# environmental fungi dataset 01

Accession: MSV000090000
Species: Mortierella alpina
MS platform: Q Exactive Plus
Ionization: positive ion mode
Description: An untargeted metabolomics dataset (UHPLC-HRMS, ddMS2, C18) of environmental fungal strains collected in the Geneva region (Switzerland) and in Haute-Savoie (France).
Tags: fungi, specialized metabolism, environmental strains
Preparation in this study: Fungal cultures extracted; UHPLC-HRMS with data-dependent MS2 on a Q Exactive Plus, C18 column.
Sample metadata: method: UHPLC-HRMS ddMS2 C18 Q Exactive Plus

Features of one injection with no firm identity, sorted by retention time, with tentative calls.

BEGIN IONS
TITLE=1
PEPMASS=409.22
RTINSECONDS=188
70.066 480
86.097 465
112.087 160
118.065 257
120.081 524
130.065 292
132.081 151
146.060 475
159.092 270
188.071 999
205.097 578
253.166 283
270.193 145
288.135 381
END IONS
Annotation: Not annotated.

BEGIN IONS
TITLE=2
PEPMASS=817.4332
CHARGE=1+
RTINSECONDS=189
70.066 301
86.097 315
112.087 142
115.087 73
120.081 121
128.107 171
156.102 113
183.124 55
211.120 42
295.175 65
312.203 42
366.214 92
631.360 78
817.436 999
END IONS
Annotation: Unknown.

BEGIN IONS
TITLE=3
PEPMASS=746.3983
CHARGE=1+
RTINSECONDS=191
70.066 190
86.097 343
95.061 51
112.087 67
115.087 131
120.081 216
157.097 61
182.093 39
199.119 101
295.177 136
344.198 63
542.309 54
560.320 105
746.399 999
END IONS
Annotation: Unknown.

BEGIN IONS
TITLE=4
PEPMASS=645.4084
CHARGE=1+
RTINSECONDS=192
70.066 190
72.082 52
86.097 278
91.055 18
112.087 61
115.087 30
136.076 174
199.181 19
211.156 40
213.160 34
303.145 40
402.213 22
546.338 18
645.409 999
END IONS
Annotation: Unassigned.

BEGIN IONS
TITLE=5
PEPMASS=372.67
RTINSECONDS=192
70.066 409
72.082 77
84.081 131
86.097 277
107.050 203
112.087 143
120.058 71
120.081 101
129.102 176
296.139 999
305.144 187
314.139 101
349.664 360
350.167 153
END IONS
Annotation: No annotation.

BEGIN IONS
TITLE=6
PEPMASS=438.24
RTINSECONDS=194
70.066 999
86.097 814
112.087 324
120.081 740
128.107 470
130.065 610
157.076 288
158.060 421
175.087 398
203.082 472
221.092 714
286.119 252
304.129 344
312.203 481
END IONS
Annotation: No annotation.

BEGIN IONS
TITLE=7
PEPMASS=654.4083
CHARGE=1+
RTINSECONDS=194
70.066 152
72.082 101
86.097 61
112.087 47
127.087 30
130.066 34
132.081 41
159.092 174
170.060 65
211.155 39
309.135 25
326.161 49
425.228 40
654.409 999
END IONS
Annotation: No confident match or formula.

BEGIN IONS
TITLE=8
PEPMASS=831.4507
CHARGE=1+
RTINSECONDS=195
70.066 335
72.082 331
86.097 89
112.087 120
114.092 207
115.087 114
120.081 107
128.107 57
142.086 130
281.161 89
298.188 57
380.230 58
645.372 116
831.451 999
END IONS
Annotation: Unassigned.

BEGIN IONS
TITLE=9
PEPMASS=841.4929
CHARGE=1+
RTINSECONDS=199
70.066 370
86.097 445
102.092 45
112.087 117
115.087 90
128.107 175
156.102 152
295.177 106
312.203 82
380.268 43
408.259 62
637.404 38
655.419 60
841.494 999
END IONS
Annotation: No annotation.

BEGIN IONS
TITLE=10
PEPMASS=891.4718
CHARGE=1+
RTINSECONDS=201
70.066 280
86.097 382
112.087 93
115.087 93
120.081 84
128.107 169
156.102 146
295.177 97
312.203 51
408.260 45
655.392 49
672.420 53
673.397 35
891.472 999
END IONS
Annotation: No annotation.

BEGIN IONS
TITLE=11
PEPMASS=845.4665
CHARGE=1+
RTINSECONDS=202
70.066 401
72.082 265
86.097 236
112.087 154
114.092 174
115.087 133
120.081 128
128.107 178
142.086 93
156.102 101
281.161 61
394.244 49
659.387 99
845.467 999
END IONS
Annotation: Unassigned.

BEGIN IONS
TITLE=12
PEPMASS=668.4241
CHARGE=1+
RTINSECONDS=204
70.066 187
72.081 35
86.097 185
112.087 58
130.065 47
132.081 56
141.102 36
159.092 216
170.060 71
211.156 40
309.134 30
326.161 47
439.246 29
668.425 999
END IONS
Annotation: No annotation.

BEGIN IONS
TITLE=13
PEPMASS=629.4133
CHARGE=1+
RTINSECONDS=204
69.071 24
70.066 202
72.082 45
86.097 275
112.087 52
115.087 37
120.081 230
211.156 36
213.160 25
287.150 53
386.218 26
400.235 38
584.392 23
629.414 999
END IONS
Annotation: Unassigned.

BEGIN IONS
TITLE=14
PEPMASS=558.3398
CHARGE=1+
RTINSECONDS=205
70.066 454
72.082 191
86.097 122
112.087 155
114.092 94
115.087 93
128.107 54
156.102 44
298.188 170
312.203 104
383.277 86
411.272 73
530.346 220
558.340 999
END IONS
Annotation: Unknown.

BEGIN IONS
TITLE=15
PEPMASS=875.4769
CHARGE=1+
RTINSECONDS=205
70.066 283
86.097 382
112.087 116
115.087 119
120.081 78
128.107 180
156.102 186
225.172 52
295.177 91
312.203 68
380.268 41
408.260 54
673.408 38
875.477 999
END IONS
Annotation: No confident match or formula.

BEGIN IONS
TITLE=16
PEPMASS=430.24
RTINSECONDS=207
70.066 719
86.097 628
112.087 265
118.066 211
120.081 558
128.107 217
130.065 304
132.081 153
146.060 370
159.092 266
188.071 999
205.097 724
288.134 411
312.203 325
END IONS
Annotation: No confident match or formula.

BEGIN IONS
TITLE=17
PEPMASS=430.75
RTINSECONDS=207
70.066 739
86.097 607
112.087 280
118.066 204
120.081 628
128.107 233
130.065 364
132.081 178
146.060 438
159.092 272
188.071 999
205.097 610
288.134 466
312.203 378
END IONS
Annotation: No confident match or formula.

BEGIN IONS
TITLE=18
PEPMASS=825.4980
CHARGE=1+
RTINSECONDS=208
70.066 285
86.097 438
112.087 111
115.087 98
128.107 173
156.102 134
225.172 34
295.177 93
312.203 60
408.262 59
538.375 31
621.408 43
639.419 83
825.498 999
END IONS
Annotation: Not annotated.

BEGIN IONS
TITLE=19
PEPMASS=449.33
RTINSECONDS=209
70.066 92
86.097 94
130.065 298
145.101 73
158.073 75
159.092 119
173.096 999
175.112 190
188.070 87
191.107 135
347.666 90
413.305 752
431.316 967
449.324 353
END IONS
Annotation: Unassigned.

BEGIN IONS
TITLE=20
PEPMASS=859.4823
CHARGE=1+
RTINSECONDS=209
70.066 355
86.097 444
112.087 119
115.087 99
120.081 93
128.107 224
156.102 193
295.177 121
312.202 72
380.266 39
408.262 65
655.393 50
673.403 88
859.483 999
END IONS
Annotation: Unknown.

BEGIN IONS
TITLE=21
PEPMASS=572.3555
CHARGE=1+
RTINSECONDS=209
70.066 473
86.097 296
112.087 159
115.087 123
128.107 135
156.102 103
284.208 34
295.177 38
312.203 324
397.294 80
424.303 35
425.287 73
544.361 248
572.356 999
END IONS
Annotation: No annotation.

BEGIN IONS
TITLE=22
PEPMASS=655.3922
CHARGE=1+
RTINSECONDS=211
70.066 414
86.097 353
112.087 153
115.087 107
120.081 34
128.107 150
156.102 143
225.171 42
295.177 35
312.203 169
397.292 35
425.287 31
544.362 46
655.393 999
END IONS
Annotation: Unassigned.

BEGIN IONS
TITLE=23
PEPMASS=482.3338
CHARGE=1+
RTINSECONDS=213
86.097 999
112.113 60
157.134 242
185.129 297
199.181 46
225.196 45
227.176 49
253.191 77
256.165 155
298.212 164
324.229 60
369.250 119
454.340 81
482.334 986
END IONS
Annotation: No confident match or formula.

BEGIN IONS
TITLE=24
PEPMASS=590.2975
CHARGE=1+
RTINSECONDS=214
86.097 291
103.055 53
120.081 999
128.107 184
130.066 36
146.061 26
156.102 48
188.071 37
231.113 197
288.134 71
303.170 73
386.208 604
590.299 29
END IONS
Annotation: Not annotated.

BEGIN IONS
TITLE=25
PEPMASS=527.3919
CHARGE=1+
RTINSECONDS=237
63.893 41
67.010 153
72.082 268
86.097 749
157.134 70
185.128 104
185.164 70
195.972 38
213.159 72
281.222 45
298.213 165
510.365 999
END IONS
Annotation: No confident match or formula.

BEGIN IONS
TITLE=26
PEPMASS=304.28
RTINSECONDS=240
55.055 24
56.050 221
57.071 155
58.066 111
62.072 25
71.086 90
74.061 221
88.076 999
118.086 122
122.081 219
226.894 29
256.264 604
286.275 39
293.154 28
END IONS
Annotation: No confident match or formula.

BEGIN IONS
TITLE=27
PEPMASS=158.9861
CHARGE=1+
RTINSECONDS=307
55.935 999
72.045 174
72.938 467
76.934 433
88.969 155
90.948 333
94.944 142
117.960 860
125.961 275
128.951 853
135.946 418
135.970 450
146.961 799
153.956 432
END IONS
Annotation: Likely inorganic or metal-containing ion. Estimated probability 0.80.

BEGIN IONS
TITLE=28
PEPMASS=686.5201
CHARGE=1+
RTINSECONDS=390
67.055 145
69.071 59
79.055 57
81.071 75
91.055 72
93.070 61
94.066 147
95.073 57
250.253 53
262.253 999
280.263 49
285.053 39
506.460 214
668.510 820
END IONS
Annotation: No confident match or formula.

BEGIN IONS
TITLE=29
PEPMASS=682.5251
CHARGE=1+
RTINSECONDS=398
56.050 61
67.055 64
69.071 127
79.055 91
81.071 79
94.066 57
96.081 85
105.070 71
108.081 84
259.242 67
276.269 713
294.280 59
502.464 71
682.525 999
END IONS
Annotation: No confident match or formula.
